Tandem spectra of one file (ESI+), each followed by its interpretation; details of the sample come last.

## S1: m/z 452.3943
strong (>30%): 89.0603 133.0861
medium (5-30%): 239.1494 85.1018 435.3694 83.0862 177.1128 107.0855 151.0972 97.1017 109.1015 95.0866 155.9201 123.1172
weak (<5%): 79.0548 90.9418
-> Tentatively CCCCCCCCCCCCCCOCCOCCOCCOCCOCCO or a related isomer (C24H50O6, [M+NH4]+). Confidence 0.53. tR 680 s.
Fragment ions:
- 79.0548 = C6H7+
- 83.0862 = C6H11+
- 85.1018 = C6H13+
- 95.0866 = C7H11+
- 97.1017 = C7H13+
- 107.0855 = C8H11+
- 109.1015 = C8H13+
- 123.1172 = C9H15+
- 151.0972 = C6H15O4+
- 239.1494 = C10H23O6+
- 435.3694 = C24H51O6+ (NH3 lost)
Ranked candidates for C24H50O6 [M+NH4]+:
- CCCCCCCCCCCCCCOCCOCCOCCOCCOCCO, p=53%
- other, p=47%

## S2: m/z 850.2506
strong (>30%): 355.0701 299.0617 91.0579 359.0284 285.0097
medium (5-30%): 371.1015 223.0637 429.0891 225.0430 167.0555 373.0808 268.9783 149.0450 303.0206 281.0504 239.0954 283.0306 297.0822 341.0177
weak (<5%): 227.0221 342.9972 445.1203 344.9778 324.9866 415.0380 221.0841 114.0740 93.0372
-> Reads as siloxane background ion. Confidence 0.95. tR 680 s.

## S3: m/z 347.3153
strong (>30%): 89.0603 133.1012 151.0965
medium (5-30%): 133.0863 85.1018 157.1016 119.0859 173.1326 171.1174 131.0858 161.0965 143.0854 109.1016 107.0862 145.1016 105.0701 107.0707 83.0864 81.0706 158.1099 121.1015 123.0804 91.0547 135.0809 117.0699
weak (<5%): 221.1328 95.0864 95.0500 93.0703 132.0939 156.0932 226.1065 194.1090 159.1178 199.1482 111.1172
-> Tentatively 2-[2-(2-tetradecoxyethoxy)ethoxy]ethanol, CCCCCCCCCCCCCCOCCOCCOCCO or a related isomer (C20H42O4, [M+H]+). Likely class: Organooxygen compounds. Confidence 0.52. tR 680 s.
Fragment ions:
- 81.0706 = C6H9+
- 83.0864 = C6H11+
- 85.1018 = C6H13+
- 91.0547 = C7H7+
- 93.0703 = C7H9+
- 95.0500 = C6H7O+
- 95.0864 = C7H11+
- 105.0701 = C8H9+
- 107.0707 = C4H11O3+
- 107.0862 = C8H11+
- 109.1016 = C8H13+
- 119.0859 = C9H11+
- 121.1015 = C9H13+
- 123.0804 = C8H11O+
- 151.0965 = C6H15O4+ (C14H28 lost)
Ranked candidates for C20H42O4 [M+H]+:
- 2-[2-(2-tetradecoxyethoxy)ethoxy]ethanol, CCCCCCCCCCCCCCOCCOCCOCCO, p=36%
- other, p=64%

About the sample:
Source given for the study: environmental samples
Mass spectrometer: Q Exactive
Preparation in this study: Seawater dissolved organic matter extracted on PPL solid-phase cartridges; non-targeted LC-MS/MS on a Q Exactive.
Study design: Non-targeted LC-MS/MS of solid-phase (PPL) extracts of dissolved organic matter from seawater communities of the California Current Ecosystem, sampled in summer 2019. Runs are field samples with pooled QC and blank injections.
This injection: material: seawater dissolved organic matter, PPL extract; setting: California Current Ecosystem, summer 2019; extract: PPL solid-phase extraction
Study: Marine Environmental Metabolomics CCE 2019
